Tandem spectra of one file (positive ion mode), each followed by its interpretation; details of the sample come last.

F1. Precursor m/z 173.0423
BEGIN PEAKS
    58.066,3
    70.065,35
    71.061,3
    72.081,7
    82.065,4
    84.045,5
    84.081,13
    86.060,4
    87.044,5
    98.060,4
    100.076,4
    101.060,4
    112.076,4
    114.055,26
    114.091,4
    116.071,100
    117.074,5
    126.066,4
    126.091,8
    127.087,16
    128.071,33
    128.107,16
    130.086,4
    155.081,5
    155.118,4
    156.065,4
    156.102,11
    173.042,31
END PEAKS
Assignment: Fragments with one fitting formula: 87.044 C4H7O2+. Elutes at 0.3 min.

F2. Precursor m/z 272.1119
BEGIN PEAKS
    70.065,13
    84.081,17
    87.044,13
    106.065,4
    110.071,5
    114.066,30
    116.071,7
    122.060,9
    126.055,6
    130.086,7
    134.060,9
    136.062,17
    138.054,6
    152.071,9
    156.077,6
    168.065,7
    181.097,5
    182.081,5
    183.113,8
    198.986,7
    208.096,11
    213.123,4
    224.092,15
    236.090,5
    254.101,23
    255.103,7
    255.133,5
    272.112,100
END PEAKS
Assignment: Best ion formula, uncertain: C10H19NNaO6+. This ion alone may not settle the call. Confidence 0.71. Elutes at 0.3 min.
Peaks:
70.065: C4H8N+
84.081: C5H10N+
87.044: C4H7O2+
106.065: C7H8N+
122.060: C7H8NO+
126.055: C6H8NO2+
130.086: C6H12NO2+
134.060: C8H8NO+
138.054: C7H8NO2+
152.071: C8H10NO2+
168.065: C8H10NO3+
182.081: C9H12NO3+ loss of CH7NaO3
254.101: C10H17NNaO5+ loss of H2O
272.112: C10H19NNaO6+ precursor

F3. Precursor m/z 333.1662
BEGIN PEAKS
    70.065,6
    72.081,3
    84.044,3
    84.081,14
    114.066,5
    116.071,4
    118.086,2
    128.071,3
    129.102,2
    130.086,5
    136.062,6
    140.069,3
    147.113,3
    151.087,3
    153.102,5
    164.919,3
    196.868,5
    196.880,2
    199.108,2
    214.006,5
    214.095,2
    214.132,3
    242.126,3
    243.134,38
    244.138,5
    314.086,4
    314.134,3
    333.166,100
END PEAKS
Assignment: Mass differences fit C6H12O6 to 153.102, C8H13NO5 to 130.086. Fragments with one fitting formula: 147.113 C6H15N2O2+, 118.086 C5H12NO2+, 116.071 C5H10NO2+, 84.081 C5H10N+, 84.044 C4H6NO+, 72.081 C4H10N+, 70.065 C4H8N+. Often a marker: 84.081 (lysine or pipecolate immonium), 70.065 (proline immonium); isomers are possible. Formula candidates: C14H25N2O7+ (score 0.42, explains 64%); C15H21N6O3+ (score 0.12, explains 74%). Elutes at 0.3 min.

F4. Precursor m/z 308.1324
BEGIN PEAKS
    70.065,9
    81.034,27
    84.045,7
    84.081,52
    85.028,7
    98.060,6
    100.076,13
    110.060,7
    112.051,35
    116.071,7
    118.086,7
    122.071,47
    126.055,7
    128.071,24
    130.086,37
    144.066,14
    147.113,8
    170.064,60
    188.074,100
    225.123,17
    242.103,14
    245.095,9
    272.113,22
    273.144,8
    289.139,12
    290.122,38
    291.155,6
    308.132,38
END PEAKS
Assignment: Mass differences fit H2O to 290.122, 2 H2O to 272.113, C6H12O6 to 128.071. Fragments with one fitting formula: 144.066 C6H10NO3+, 118.086 C5H12NO2+, 116.071 C5H10NO2+, 85.028 C4H5O2+, 84.081 C5H10N+, 84.045 C4H6NO+, 70.065 C4H8N+. Often a marker: 84.081 (lysine or pipecolate immonium); isomers are possible. Elutes at 0.3 min.

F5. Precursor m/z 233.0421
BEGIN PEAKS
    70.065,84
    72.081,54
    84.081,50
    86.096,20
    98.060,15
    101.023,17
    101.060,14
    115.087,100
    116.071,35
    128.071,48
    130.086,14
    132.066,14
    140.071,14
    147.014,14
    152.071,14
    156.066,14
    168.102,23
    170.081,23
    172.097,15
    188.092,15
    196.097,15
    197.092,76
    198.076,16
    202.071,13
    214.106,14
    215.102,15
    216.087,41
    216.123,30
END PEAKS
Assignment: Fragments with one fitting formula: 116.071 C5H10NO2+, 101.023 C4H5O3+, 84.081 C5H10N+, 72.081 C4H10N+, 70.065 C4H8N+. Often a marker: 84.081 (lysine or pipecolate immonium), 70.065 (proline immonium); isomers are possible. Elutes at 0.3 min.

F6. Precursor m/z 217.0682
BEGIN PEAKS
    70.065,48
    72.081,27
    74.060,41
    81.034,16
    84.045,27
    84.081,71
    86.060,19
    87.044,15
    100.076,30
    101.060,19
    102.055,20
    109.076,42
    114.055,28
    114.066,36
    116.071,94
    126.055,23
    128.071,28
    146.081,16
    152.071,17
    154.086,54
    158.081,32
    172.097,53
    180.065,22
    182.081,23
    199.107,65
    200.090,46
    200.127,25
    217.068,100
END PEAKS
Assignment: Fragments with one fitting formula: 114.055 C5H8NO2+, 109.076 C6H9N2+, 87.044 C4H7O2+, 86.060 C4H8NO+, 84.045 C4H6NO+, 74.060 C3H8NO+, 70.065 C4H8N+. Often a marker: 84.045 (glutamate or glutamine fragment), 70.065 (proline immonium); isomers are possible. Elutes at 0.3 min.

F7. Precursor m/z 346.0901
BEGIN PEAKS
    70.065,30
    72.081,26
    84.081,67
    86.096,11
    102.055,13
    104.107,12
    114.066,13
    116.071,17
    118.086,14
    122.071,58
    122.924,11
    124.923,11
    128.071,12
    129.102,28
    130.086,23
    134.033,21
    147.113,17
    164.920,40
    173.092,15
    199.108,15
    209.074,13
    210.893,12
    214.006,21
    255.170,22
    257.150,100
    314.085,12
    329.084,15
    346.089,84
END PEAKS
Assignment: Fragments with one fitting formula: 173.092 C7H13N2O3+, 147.113 C6H15N2O2+, 118.086 C5H12NO2+, 116.071 C5H10NO2+, 104.107 C5H14NO+, 102.055 C4H8NO2+, 86.096 C5H12N+, 84.081 C5H10N+, 72.081 C4H10N+, 70.065 C4H8N+. Often a marker: 84.081 (lysine or pipecolate immonium), 70.065 (proline immonium); isomers are possible. Elutes at 0.3 min.

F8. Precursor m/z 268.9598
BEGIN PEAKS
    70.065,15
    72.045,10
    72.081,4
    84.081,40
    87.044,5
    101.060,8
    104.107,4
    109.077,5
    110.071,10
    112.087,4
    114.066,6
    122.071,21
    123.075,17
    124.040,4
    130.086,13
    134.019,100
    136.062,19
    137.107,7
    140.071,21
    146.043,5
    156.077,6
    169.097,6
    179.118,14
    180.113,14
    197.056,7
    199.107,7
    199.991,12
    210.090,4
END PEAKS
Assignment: Unknown. Elutes at 0.3 min.

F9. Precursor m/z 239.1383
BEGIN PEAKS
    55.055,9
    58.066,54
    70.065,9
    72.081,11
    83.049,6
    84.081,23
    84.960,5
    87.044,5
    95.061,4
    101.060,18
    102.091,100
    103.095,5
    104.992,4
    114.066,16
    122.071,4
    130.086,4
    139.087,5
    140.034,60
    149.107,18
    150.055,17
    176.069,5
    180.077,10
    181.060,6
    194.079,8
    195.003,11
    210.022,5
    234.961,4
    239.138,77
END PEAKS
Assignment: Best ion formula, uncertain: C12H19N2O3+. Confidence 0.70. Elutes at 0.3 min.
Peaks:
55.055: C4H7+
58.066: C3H8N+
70.065: C4H8N+
72.081: C4H10N+
83.049: C5H7O+
84.081: C5H10N+
87.044: C4H7O2+
95.061: C5H7N2+
101.060: C5H9O2+
102.091: C5H12NO+
130.086: C6H12NO2+
139.087: C7H11N2O+
140.034: C6H6NO3+ loss of C6H13N
149.107: C9H13N2+ loss of C3H6O3
150.055: C8H8NO2+ loss of C4H11NO
180.077: C10H12O3+•
181.060: C8H9N2O3+ loss of C4H10
239.138: C12H19N2O3+ precursor

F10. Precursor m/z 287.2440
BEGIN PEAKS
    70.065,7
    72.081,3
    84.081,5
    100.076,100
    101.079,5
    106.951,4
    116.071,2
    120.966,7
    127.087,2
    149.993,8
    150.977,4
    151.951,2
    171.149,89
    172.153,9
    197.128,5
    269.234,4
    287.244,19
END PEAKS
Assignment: [M+H]+ of C14H30N4O2, probably N1,N12-Diacetylspermine, CC(=O)NCCCNCCCCNCCCNC(C)=O. Likely class: Carboximidic acids and derivatives. Confidence 0.72. Elutes at 0.3 min.
Peaks:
70.065: C4H8N+
84.081: C5H10N+
100.076: C5H10NO+ (piece *CCCNC(C)=O)
171.149: C9H19N2O+ (piece *CCCCNCCCNC(C)=O)
287.244: C14H31N4O2+ precursor
Structure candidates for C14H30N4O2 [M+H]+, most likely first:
0.72 N1,N12-Diacetylspermine, CC(=O)NCCCNCCCCNCCCNC(C)=O
0.28 something else

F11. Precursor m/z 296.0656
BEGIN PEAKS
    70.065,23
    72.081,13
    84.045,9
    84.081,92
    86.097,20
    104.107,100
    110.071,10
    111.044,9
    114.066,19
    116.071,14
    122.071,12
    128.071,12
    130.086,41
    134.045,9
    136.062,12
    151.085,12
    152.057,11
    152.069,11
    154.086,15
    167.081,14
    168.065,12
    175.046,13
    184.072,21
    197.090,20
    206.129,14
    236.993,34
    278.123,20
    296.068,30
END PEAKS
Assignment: [M+K]+ of C8H20NO6P; best candidate, uncertain: Glycero-3-phosphocholine, C[N+](C)(C)CCOP(=O)([O-])OCC(O)CO. This scan alone may not settle the call. Confidence 0.54. Elutes at 0.3 min.
Peaks:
70.065: C4H8N+
72.081: C4H10N+
84.045: C4H6NO+
84.081: C5H10N+
86.097: C5H12N+
104.107: C5H14NO+
111.044: C6H7O2+
116.071: C5H10NO2+
128.071: C6H10NO2+
130.086: C6H12NO2+
154.086: C8H12NO2+
168.065: C8H10NO3+
236.993: C5H11KO6P+ loss of C3H9N
296.068: C8H20KNO6P+ precursor
Structure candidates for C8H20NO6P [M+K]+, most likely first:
0.54 Glycero-3-phosphocholine, C[N+](C)(C)CCOP(=O)([O-])OCC(O)CO
0.46 something else

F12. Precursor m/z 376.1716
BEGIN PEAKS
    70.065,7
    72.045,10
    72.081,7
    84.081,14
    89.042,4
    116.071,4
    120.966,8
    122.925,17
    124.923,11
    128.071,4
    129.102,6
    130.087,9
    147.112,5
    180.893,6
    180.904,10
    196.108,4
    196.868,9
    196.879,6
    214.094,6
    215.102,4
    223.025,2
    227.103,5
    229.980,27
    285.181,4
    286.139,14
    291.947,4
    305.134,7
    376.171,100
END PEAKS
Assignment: Likely formula C15H22N2O8 ([M+NH4]+, ion C15H26N3O8+). This scan alone may not settle the call. Confidence 0.71. Elutes at 0.3 min.
Peaks:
70.065: C4H8N+
72.045: C3H6NO+
72.081: C4H10N+
84.081: C5H10N+
116.071: C5H10NO2+
128.071: C6H10NO2+
129.102: C6H13N2O+
130.087: C6H12NO2+
147.112: C6H15N2O2+
196.108: C9H14N3O2+
214.094: C9H14N2O4+•
215.102: C9H15N2O4+
227.103: C10H15N2O4+
285.181: C14H25N2O4+ loss of CHNO4
286.139: C12H20N3O5+ loss of C3H6O3
305.134: C12H21N2O7+ loss of C3H5NO
376.171: C15H26N3O8+ precursor

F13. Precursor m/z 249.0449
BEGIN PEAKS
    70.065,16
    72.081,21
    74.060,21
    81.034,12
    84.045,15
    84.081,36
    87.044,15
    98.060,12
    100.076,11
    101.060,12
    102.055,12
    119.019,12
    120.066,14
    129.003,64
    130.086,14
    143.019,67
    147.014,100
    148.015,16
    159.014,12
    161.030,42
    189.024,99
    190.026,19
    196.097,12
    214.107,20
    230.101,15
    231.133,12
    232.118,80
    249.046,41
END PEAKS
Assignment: Mass differences fit C2H4O2 to 189.024. Elutes at 0.3 min.

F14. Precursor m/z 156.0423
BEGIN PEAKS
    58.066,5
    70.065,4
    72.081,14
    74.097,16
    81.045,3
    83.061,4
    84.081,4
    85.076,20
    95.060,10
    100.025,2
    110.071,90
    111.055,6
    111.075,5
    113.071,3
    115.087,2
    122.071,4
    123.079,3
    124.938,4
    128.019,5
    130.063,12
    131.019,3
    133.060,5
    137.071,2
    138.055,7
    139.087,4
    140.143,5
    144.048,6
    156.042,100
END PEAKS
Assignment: Best ion formula, uncertain: C3H11NO4P+. This spectrum alone may not be enough to confirm it. Much of the strong signal is not assigned to this ion. Elutes at 0.3 min.

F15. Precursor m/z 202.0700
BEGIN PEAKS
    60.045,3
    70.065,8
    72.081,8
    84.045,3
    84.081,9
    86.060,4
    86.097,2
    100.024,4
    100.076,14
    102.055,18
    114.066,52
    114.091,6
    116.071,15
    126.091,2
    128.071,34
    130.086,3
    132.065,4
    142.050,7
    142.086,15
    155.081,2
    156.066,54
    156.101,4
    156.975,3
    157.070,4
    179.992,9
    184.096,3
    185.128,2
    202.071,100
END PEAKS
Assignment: Likely formula C8H11NO5 ([M+H]+, ion C8H12NO5+). Likely class: Carboxylic acids and derivatives. Confidence 0.75. Elutes at 0.3 min.
Peaks:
60.045: C2H6NO+
70.065: C4H8N+
72.081: C4H10N+
84.045: C4H6NO+
84.081: C5H10N+
86.060: C4H8NO+
86.097: C5H12N+
100.076: C5H10NO+
102.055: C4H8NO2+
114.091: C6H12NO+ loss of C2O4
128.071: C6H10NO2+ loss of C2H2O3
130.086: C6H12NO2+ loss of C2O3
132.065: C5H10NO3+ loss of C3H2O2
142.050: C6H8NO3+ loss of C2H4O2
156.066: C7H10NO3+ loss of CH2O2
202.071: C8H12NO5+ precursor

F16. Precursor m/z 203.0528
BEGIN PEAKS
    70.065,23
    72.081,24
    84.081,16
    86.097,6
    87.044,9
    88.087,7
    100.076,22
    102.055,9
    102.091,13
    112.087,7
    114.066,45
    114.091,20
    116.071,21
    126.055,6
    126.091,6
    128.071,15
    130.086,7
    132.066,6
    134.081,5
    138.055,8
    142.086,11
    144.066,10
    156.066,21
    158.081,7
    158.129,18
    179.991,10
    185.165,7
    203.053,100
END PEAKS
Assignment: Fragments with one fitting formula: 87.044 C4H7O2+. Elutes at 0.3 min.

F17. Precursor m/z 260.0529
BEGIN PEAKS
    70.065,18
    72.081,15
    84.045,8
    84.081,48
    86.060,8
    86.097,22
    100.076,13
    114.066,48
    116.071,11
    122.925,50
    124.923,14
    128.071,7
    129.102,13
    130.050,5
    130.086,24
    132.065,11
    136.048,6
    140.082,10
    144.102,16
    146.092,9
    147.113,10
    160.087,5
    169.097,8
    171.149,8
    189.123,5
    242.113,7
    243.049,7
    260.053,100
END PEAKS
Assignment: Fragments with one fitting formula: 132.065 C5H10NO3+, 130.050 C5H8NO3+, 116.071 C5H10NO2+, 86.060 C4H8NO+, 84.045 C4H6NO+, 72.081 C4H10N+, 70.065 C4H8N+. Often a marker: 84.045 (glutamate or glutamine fragment), 70.065 (proline immonium); isomers are possible. Elutes at 0.3 min.

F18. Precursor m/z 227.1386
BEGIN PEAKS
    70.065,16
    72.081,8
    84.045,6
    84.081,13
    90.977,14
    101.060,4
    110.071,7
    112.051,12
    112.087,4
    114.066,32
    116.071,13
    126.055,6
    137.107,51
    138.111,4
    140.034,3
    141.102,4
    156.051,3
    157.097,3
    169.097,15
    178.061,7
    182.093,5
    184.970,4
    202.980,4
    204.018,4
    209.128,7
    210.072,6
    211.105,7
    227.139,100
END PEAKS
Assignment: Likely formula C11H18N2O3 ([M+H]+, ion C11H19N2O3+). Likely class: Carboxylic acids and derivatives. This scan alone may not settle the call. Confidence 0.88. Elutes at 0.3 min.
Peaks:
70.065: C4H8N+
72.081: C4H10N+
84.045: C4H6NO+
84.081: C5H10N+
101.060: C5H9O2+
116.071: C5H10NO2+
126.055: C6H8NO2+
137.107: C8H13N2+ loss of C3H6O3
140.034: C6H6NO3+ loss of C5H13N
141.102: C7H13N2O+ loss of C4H6O2
157.097: C7H13N2O2+ loss of C4H6O
169.097: C8H13N2O2+ loss of C3H6O
209.128: C11H17N2O2+ loss of H2O
227.139: C11H19N2O3+ precursor

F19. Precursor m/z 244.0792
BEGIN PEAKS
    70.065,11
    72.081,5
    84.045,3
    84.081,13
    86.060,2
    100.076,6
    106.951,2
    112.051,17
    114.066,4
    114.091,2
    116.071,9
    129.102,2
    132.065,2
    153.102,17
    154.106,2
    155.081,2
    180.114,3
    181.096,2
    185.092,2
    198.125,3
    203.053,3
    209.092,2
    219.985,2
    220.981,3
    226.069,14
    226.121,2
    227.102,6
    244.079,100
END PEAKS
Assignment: Likely formula C8H15NO6 ([M+Na]+, ion C8H15NNaO6+). Likely class: Organooxygen compounds. Confidence 0.93. Elutes at 0.3 min.
Peaks:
70.065: C4H8N+
72.081: C4H10N+
84.045: C4H6NO+
84.081: C5H10N+
86.060: C4H8NO+
100.076: C5H10NO+
114.091: C6H12NO+
116.071: C5H10NO2+
132.065: C5H10NO3+
203.053: C6H12NaO6+ loss of C2H3N
226.069: C8H13NNaO5+ loss of H2O
244.079: C8H15NNaO6+ precursor
Structure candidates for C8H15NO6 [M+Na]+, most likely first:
0.46 N-acetylglucosamine, CC(=O)NC1C(O)OC(CO)C(O)C1O
0.07 N-Acetyl-D-Mannosamine, CC(=O)NC(C=O)C(O)C(O)C(O)CO
0.07 CN(C=O)C1C(O)OC(CO)C(O)C1O
0.40 something else

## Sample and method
Organism or sample type: Mus musculus
MS platform: Q Exactive
Preparation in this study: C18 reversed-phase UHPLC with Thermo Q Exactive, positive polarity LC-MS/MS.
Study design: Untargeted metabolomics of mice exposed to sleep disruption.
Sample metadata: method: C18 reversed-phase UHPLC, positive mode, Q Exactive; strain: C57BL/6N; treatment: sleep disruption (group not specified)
Study: ONR MouseStudy
